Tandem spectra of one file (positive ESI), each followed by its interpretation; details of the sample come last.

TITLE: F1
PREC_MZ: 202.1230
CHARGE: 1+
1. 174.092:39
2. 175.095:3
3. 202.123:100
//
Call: Tentatively 6-ethoxy-2,4-dimethylquinoline, CCOc1ccc2nc(C)cc(C)c2c1 (C13H15NO, [M+H]+). Class: Quinolines and derivatives. Observed at 6.9 min.
Ranked candidates for C13H15NO [M+H]+: 0.67 6-ethoxy-2,4-dimethylquinoline, CCOc1ccc2nc(C)cc(C)c2c1 | 0.33 none of these
Peaks: 202.123 C13H16NO+ precursor | 174.092 C11H12NO+

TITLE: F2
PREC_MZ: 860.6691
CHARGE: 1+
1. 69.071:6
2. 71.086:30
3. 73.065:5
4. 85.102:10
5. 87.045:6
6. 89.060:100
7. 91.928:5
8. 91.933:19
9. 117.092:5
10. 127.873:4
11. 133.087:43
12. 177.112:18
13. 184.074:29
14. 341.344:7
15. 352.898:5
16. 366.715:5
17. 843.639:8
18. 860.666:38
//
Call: [M+NH4]+ of C44H90O14; a weak lead is CCCCCCCCCCCCCCCCCCOCCOCCOCCOCCOCCOCCOCCOCCOCCOCCOCCOCCOCCO or something close to it. Observed at 6.9 min.
Ranked candidates for C44H90O14 [M+NH4]+: 0.60 CCCCCCCCCCCCCCCCCCOCCOCCOCCOCCOCCOCCOCCOCCOCCOCCOCCOCCOCCO | 0.40 none of these
Peaks: 860.666 C44H94NO14+ precursor | 843.639 C44H91O14+ | 341.344 C22H45O2+ | 177.112 C8H17O4+ | 133.087 C6H13O3+ | 117.092 C6H13O2+ | 89.060 C4H9O2+ | 87.045 C4H7O2+ | 85.102 C6H13+ | 73.065 C4H9O+ | 71.086 C5H11+ | 69.071 C5H9+

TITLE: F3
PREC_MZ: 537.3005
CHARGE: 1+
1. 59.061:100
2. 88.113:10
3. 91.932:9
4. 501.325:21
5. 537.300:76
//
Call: Losses from the precursor: HCl to 501.325. Fragments with one fitting formula: 88.113 C5H14N+, 59.061 C2H7N2+. Observed at 6.9 min.

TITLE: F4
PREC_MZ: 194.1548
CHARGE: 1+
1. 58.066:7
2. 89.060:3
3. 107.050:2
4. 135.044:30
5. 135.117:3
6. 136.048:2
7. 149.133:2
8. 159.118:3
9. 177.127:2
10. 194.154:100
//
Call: Ion C12H20NO+, likely [M+H]+ of C12H19NO; structure open. Observed at 6.9 min.

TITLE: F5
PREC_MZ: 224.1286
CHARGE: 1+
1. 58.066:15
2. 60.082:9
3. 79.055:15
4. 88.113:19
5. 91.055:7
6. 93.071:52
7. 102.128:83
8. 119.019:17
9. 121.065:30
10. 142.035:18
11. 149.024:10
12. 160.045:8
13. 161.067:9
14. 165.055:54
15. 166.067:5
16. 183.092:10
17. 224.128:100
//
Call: Ion formula C12H18NO3+; adduct and structure open. Observed at 6.9 min.
Peaks: 224.128 C12H18NO3+ precursor | 165.055 C9H9O3+ | 121.065 C8H9O+ | 93.071 C7H9+ | 91.055 C7H7+ | 88.113 C5H14N+ | 79.055 C6H7+ | 60.082 C3H10N+ | 58.066 C3H8N+

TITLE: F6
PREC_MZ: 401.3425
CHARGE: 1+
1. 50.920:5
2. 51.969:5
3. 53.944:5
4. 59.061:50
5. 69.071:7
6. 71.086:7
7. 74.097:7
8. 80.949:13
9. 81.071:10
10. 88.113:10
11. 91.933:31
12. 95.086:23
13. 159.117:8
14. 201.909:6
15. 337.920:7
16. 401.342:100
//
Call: Ion formula C27H45O2+; adduct and structure open. A better scan would help confirm this. Observed at 7.0 min.

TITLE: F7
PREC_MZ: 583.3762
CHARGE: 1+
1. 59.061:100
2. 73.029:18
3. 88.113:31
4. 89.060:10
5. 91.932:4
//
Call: Ion formula probably C30H57NaO7P+. This ion alone may not settle the call. Some main peaks are unassigned, so the spectrum may be mixed. Observed at 7.0 min.

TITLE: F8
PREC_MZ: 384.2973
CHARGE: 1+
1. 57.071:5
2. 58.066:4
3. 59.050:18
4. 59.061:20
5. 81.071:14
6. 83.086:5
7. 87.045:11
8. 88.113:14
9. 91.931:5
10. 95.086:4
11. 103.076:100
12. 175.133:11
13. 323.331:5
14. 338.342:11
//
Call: Fragments with one fitting formula: 88.113 C5H14N+, 87.045 C4H7O2+, 81.071 C6H9+, 59.061 C2H7N2+, 59.050 C3H7O+. Observed at 7.0 min.

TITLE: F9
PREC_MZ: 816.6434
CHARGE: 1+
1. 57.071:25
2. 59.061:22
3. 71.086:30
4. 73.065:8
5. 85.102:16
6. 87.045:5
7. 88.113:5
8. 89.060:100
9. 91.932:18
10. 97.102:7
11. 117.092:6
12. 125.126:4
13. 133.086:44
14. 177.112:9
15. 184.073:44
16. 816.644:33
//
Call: Fragments with one fitting formula: 97.102 C7H13+, 89.060 C4H9O2+, 85.102 C6H13+, 71.086 C5H11+, 59.061 C2H7N2+, 57.071 C4H9+. Often a marker: 89.060 (polyethylene glycol unit); isomers are possible. Observed at 7.0 min.

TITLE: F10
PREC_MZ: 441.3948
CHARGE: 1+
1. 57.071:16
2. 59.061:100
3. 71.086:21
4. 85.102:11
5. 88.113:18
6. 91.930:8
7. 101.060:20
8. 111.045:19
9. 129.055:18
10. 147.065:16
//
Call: Ion C27H53O4+, likely [M+H]+ of C27H52O4; structure open. Class: Fatty Acyls. Observed at 7.1 min.
Ranked candidates for C27H52O4 [M+H]+: 0.14 CCCCCCCCCCCCCOC(=O)CCCCC(=O)OCCCCCCCC (in silico) | 0.86 none of these
Peaks: 147.065 C6H11O4+ | 129.055 C6H9O3+ | 111.045 C6H7O2+ | 101.060 C5H9O2+ | 85.102 C6H13+ | 71.086 C5H11+ | 57.071 C4H9+

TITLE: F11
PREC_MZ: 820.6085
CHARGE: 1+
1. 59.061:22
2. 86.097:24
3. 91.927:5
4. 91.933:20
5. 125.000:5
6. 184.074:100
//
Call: Fragments with one fitting formula: 86.097 C5H12N+, 59.061 C2H7N2+. Observed at 7.1 min.

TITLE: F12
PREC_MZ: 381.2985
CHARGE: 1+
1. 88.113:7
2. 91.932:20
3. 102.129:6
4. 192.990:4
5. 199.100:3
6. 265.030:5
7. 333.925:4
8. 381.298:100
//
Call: Ion formula probably C21H42NaO4+. This ion alone may not settle the call. Observed at 7.1 min.

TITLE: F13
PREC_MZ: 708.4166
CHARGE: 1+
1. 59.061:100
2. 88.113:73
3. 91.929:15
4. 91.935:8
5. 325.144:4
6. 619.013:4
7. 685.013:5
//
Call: Fragments with one fitting formula: 88.113 C5H14N+, 59.061 C2H7N2+. Observed at 7.1 min.

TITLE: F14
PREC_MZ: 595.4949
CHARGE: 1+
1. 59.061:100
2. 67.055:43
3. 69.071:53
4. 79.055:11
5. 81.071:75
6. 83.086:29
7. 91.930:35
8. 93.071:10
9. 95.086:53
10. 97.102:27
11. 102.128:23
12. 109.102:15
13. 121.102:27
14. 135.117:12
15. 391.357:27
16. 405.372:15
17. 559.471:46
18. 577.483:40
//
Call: Ion formula probably C36H67O6+. Observed at 7.1 min.
Peaks: 577.483 C36H65O5+ | 559.471 C36H63O4+ | 405.372 C27H49O2+ | 391.357 C26H47O2+ | 135.117 C10H15+ | 121.102 C9H13+ | 109.102 C8H13+ | 97.102 C7H13+ | 95.086 C7H11+ | 93.071 C7H9+ | 83.086 C6H11+ | 81.071 C6H9+ | 79.055 C6H7+ | 69.071 C5H9+ | 67.055 C5H7+

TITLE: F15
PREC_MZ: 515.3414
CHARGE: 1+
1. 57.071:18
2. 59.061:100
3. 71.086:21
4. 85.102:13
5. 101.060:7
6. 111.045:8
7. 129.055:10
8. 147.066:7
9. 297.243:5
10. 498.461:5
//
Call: Fragments with one fitting formula: 85.102 C6H13+, 71.086 C5H11+, 59.061 C2H7N2+, 57.071 C4H9+. Observed at 7.1 min.

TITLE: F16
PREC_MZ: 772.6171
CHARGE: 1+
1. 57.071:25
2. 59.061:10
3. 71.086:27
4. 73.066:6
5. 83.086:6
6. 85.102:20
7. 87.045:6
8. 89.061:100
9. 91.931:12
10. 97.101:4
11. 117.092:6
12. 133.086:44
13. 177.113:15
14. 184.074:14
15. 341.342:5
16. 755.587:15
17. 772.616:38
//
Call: [M+NH4]+ of C40H82O12; a weak lead is CCCCCCCCCCCCCCCCCCOCCOCCOCCOCCOCCOCCOCCOCCOCCOCCOCCO or something close to it. Class: Organooxygen compounds. Observed at 7.2 min.
Ranked candidates for C40H82O12 [M+NH4]+: 0.63 CCCCCCCCCCCCCCCCCCOCCOCCOCCOCCOCCOCCOCCOCCOCCOCCOCCO | 0.37 none of these
Peaks: 772.616 C40H86NO12+ precursor | 755.587 C40H83O12+ | 341.342 C22H45O2+ | 177.113 C8H17O4+ | 133.086 C6H13O3+ | 117.092 C6H13O2+ | 97.101 C7H13+ | 89.061 C4H9O2+ | 87.045 C4H7O2+ | 85.102 C6H13+ | 83.086 C6H11+ | 73.066 C4H9O+ | 71.086 C5H11+ | 57.071 C4H9+

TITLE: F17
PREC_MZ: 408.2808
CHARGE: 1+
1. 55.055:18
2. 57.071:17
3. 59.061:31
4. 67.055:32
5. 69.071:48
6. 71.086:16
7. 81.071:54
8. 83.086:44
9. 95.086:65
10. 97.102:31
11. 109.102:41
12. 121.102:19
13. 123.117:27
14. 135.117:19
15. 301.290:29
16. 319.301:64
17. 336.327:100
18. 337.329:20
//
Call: Fragments with one fitting formula: 109.102 C8H13+, 97.102 C7H13+, 95.086 C7H11+, 83.086 C6H11+, 81.071 C6H9+, 71.086 C5H11+, 69.071 C5H9+, 67.055 C5H7+, 59.061 C2H7N2+, 57.071 C4H9+, 55.055 C4H7+. Observed at 7.2 min.

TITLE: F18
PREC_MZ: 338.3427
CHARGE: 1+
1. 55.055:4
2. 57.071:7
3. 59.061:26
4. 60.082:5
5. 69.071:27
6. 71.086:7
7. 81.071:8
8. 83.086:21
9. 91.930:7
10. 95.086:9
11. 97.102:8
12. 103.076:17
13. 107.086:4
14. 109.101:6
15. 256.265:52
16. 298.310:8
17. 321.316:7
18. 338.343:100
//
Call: Ion C22H44NO+, likely [M+H]+ of C22H43NO; structure open. Observed at 7.2 min.
Ranked candidates for C22H43NO [M+H]+: 0.37 N-cyclohexylhexadecanamide, CCCCCCCCCCCCCCCC(=O)NC1CCCCC1 | 0.63 none of these
Peaks: 338.343 C22H44NO+ precursor | 321.316 C22H41O+ | 298.310 C19H40NO+ | 256.265 C16H34NO+ | 109.101 C8H13+ | 107.086 C8H11+ | 97.102 C7H13+ | 95.086 C7H11+ | 83.086 C6H11+ | 81.071 C6H9+ | 71.086 C5H11+ | 69.071 C5H9+ | 60.082 C3H10N+ | 57.071 C4H9+ | 55.055 C4H7+

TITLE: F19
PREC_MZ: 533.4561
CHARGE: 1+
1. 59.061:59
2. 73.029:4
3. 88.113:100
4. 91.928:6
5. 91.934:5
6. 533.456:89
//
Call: Ion formula C32H62NaO4+; adduct and structure open. This ion alone may not settle the call. Some main peaks are unassigned, so the spectrum may be mixed. Observed at 7.2 min.

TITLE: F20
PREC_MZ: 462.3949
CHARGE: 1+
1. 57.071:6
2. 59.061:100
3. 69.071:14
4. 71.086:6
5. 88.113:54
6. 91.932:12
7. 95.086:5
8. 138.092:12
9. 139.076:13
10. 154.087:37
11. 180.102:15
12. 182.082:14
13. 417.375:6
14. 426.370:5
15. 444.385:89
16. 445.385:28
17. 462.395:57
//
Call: Ion formula probably C29H52NO3+. A better scan would help confirm this. Observed at 7.2 min.
Peaks: 462.395 C29H52NO3+ precursor | 444.385 C29H50NO2+ | 417.375 C28H49O2+ | 182.082 C9H12NO3+ | 180.102 C10H14NO2+ | 154.087 C8H12NO2+ | 139.076 C8H11O2+ | 138.092 C8H12NO+ | 95.086 C7H11+ | 88.113 C5H14N+ | 71.086 C5H11+ | 69.071 C5H9+ | 57.071 C4H9+

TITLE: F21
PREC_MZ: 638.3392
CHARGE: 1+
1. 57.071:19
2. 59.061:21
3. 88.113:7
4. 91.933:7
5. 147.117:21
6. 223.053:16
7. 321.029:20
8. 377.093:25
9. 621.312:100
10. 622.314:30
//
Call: Ion C33H54NO7P2+, likely [M+NH4]+ of C33H50O7P2; structure open. A better scan would help confirm this. Observed at 7.2 min.
Ranked candidates for C33H50O7P2 [M+NH4]+: 0.36 CC(C)(C)c1ccc(OP2OCC3(CO2)COP(=O)(Oc2ccc(C(C)(C)C)cc2C(C)(C)C)OC3)c(C(C)(C)C)c1 | 0.03 CC(C)(C)c1ccc(OP2(=O)OCC3(CO2)COP(=O)(c2ccc(C(C)(C)C)cc2C(C)(C)C)OC3)c(C(C)(C)C)c1 (in silico) | 0.61 none of these
Peaks: 621.312 C33H51O7P2+ | 377.093 C15H23O7P2+ | 321.029 C11H15O7P2+ | 147.117 C11H15+ | 57.071 C4H9+

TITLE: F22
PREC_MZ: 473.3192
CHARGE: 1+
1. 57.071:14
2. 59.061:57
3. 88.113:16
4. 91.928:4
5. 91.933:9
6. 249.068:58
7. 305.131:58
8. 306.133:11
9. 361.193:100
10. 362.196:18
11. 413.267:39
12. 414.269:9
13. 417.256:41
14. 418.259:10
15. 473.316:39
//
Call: Ion C29H46O3P+, likely [M+H]+ of C29H45O3P; structure open. Class: Benzene and substituted derivatives. A better scan would help confirm this. Observed at 7.2 min.
Ranked candidates for C29H45O3P [M+H]+: 0.17 bis(2,4-ditert-butylphenyl) methyl phosphite, COP(Oc1ccc(C(C)(C)C)cc1C(C)(C)C)Oc1ccc(C(C)(C)C)cc1C(C)(C)C | 0.15 CC(C)(C)c1ccc(OP(C)(=O)Oc2ccc(C(C)(C)C)cc2C(C)(C)C)c(C(C)(C)C)c1 | 0.68 none of these
Peaks: 473.316 C29H46O3P+ precursor | 417.256 C25H38O3P+ | 361.193 C21H30O3P+ | 305.131 C17H22O3P+ | 249.068 C13H14O3P+ | 57.071 C4H9+

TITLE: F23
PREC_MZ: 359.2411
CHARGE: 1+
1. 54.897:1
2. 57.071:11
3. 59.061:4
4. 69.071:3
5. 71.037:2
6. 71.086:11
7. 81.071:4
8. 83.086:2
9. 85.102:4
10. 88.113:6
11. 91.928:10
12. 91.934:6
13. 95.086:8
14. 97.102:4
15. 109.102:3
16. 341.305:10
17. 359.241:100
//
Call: Ion C17H36NaO6+, likely [M+Na]+ of C17H36O6; structure open. Class: Organooxygen compounds. This ion alone may not settle the call. Observed at 7.2 min.
Peaks: 359.241 C17H36NaO6+ precursor | 109.102 C8H13+ | 97.102 C7H13+ | 95.086 C7H11+ | 85.102 C6H13+ | 83.086 C6H11+ | 81.071 C6H9+ | 71.086 C5H11+ | 69.071 C5H9+ | 57.071 C4H9+

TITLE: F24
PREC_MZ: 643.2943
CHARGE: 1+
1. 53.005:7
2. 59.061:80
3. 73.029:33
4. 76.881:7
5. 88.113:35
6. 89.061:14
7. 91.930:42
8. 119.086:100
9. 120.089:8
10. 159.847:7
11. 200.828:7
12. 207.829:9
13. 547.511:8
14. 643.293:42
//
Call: Ion formula probably C33H50NaO7P2+. This ion alone may not settle the call. Observed at 7.2 min.

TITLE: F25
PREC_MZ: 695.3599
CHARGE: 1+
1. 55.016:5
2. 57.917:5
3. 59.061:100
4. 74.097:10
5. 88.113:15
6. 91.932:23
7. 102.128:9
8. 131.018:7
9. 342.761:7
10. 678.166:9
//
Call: Ion formula probably C35H57N2O8P2+. This ion alone may not settle the call. Observed at 7.3 min.
Peaks: 102.128 C6H16N+ | 88.113 C5H14N+ | 74.097 C4H12N+ | 59.061 C2H7N2+

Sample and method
Instrument: Q-Exactive
Preparation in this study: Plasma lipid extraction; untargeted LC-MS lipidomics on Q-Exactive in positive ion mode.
Run type: pooled QC
Study: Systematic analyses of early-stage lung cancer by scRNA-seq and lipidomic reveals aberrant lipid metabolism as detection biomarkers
